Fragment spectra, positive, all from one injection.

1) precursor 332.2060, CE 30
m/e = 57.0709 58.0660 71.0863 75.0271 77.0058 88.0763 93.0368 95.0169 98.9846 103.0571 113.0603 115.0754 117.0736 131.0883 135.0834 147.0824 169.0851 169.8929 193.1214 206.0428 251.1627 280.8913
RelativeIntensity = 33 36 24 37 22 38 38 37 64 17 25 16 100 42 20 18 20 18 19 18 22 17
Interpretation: Ion formula probably C16H30NO6+. Another ion of the same compound would help confirm this. Much of the strong signal is not assigned to this ion. Elutes at 644 s.

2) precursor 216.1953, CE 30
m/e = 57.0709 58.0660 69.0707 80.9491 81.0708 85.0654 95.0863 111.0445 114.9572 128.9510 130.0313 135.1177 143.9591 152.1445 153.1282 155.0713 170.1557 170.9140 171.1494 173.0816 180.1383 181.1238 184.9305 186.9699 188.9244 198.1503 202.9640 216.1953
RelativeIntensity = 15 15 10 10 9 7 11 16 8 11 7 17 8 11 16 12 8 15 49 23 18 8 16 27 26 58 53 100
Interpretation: Ion formula C12H26NO2+; adduct and structure open. Much of the strong signal is not assigned to this ion. Elutes at 646 s.

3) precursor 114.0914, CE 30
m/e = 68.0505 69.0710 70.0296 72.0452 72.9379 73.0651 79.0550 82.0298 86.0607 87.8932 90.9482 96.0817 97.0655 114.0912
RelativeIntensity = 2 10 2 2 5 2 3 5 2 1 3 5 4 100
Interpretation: Likely Caprolactam, OC1=NCCCCC1 (C6H11NO, [M+H]+). (p = 0.76). Elutes at 647 s.
Peak assignments: 68.0505 C4H6N+ | 69.0710 C5H9+ | 70.0296 C3H4NO+ | 72.0452 C3H6NO+ | 73.0651 C4H9O+ | 79.0550 C6H7+ | 86.0607 C4H8NO+ | 96.0817 C6H10N+ | 97.0655 C6H9O+ | 114.0912 C6H12NO+ precursor
Ranked candidates for C6H11NO [M+H]+: Caprolactam, OC1=NCCCCC1 76% | none of these 24%

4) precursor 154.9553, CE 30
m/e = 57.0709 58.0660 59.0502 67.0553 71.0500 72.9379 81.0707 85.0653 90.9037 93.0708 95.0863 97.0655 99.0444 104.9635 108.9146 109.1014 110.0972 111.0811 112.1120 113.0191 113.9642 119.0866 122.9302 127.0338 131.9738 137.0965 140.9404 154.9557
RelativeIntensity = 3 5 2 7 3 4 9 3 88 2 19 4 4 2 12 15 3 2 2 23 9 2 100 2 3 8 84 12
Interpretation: Neutral losses: CH4O to 122.9302, C2H6O to 108.9146. Elutes at 655 s.

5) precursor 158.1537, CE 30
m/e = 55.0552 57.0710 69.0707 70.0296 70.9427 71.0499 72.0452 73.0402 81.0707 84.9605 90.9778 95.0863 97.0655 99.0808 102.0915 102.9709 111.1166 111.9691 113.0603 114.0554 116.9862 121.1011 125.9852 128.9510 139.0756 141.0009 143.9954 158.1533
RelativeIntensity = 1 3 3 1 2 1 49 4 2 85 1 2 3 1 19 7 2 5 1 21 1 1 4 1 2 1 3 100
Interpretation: C9H20NO+; most likely C9H19NO as [M+H]+. No structure assigned. Elutes at 655 s.

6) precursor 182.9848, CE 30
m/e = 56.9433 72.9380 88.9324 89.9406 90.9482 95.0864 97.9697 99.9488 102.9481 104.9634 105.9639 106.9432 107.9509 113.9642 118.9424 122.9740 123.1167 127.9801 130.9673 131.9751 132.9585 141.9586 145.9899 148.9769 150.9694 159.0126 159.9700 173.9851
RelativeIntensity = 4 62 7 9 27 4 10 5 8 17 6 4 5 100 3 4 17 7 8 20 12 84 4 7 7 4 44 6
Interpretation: Reads as inorganic or metal-containing ion. (p = 0.80). Elutes at 658 s.

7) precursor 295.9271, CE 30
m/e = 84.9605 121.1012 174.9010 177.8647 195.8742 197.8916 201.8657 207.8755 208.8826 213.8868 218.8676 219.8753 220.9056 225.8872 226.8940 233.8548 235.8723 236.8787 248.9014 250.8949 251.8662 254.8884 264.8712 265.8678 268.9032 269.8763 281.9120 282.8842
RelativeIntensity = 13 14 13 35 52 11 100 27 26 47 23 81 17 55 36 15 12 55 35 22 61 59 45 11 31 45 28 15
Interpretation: Reads as inorganic or metal-containing ion. (p = 0.80). Elutes at 658 s.

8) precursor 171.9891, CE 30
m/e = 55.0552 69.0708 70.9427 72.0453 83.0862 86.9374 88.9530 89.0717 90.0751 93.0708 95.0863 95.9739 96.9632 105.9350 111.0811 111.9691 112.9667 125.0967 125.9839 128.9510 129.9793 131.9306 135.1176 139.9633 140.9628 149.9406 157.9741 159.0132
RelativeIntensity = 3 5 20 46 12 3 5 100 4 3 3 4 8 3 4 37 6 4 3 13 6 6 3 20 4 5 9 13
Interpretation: Neutral losses: CH4O to 139.9633, C2H4O2 to 111.9691. Elutes at 662 s.

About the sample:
Organism or sample type: Homo sapiens
Instrument: Agilent 6545 QTOF
Sample: extract: 80% methanol; strain: MDA-MB-231; genotype: control (empty vector); material: breast cancer cells; chromatography: Reversed phase; Agilent InfityLab Poroshell 120 SB-C18 (100 x 2.1mm, 2.7um)
Data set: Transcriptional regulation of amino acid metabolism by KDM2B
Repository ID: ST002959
